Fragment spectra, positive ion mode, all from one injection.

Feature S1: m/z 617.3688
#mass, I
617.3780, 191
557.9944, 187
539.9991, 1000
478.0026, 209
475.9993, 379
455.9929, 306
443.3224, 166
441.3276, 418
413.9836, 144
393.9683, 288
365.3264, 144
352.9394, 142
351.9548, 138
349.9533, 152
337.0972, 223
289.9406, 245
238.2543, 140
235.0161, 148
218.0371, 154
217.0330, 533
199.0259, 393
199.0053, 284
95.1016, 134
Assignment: Best ion formula, uncertain: C33H54NaO9+. A better scan would help confirm this. Some main peaks are unassigned, so the spectrum may be mixed. Elutes at 385 s.

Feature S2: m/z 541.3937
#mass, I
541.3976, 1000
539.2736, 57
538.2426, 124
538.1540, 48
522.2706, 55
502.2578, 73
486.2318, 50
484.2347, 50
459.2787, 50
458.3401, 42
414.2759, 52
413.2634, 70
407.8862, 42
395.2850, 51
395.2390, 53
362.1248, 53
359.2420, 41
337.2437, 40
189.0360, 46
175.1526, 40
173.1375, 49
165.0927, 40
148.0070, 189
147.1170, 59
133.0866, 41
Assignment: Best ion formula, uncertain: C26H58N2O7P+. Another ion of the same compound would help confirm this. Elutes at 311 s.

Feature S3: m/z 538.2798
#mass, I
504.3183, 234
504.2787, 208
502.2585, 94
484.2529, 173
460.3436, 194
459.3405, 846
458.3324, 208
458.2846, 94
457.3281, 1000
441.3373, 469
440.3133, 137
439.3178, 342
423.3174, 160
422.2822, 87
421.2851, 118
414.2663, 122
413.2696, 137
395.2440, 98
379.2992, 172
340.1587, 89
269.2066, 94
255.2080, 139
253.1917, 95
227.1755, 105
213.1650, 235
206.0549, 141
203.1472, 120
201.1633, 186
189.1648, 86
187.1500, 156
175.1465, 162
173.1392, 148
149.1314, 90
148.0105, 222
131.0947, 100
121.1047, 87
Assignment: The ion is C26H45NNaO7S+. A better scan would help confirm this. Some main peaks are unassigned, so the spectrum may be mixed. Elutes at 316 s.

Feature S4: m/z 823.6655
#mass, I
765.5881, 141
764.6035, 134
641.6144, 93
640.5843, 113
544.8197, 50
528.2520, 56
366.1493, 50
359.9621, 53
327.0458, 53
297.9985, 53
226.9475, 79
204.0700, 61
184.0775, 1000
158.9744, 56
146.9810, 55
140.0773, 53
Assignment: Best ion formula, uncertain: C46H93N2NaO6P+. A better scan would help confirm this. Elutes at 442 s.

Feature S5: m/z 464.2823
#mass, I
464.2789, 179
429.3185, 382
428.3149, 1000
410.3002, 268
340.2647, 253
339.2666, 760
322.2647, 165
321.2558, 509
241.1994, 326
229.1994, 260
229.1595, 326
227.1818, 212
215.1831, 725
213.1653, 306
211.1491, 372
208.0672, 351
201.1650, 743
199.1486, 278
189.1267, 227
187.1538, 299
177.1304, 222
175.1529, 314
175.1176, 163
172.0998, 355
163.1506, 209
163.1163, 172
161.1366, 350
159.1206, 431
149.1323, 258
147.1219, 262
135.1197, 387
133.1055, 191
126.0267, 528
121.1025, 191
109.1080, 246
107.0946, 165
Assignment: Assigned ions: 339.2666 C24H35O+, 321.2558 C24H33+, 215.1831 C13H27S+. The ion is C26H42NO4S+. Likely class: Steroids and steroid derivatives. Elutes at 306 s.

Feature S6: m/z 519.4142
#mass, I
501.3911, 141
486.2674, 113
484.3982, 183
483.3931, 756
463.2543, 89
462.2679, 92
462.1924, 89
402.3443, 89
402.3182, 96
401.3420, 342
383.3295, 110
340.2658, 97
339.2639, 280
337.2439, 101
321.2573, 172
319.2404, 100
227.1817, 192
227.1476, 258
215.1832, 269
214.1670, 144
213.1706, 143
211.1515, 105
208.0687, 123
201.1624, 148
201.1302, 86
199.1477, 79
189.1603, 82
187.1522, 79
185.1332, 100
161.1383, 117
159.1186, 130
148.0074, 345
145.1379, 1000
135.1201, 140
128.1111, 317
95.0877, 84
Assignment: Neutral losses: 2 H2O to 483.3931. Best ion formula, uncertain: C31H55N2O4+. Some main peaks are unassigned, so the spectrum may be mixed. Elutes at 316 s.

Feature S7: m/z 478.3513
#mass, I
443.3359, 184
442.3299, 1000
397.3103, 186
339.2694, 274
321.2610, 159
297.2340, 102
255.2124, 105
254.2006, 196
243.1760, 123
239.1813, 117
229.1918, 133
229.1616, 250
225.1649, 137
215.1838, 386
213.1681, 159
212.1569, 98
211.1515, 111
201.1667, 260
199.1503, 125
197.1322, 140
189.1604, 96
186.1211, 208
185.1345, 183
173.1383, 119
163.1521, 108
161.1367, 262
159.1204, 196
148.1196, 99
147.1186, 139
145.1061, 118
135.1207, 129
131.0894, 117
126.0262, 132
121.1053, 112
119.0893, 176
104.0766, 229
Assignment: Neutral losses: 2 H2O to 442.3299. C28H48NO5+; most likely C28H47NO5 as [M+H]+. No structure assigned. Some main peaks are unassigned, so the spectrum may be mixed. Elutes at 311 s.

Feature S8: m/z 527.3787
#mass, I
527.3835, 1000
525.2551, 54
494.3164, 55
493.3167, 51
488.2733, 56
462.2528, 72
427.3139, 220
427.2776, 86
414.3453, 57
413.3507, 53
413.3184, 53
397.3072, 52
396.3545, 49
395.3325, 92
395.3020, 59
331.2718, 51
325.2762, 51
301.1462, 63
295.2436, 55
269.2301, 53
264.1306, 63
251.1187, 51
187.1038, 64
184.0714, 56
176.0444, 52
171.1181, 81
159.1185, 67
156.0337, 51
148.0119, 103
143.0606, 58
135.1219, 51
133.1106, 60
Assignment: C30H52N2NaO4+; most likely C30H52N2O4 as [M+Na]+. No structure assigned. Likely class: Steroids and steroid derivatives. Another ion of the same compound would help confirm this. Elutes at 308 s.

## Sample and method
Source given for the study: animalia
Mass spectrometer: maXis
Preparation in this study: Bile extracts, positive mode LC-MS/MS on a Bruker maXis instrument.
Method: positive mode LC-MS/MS, maXis
Material: bile
Dataset: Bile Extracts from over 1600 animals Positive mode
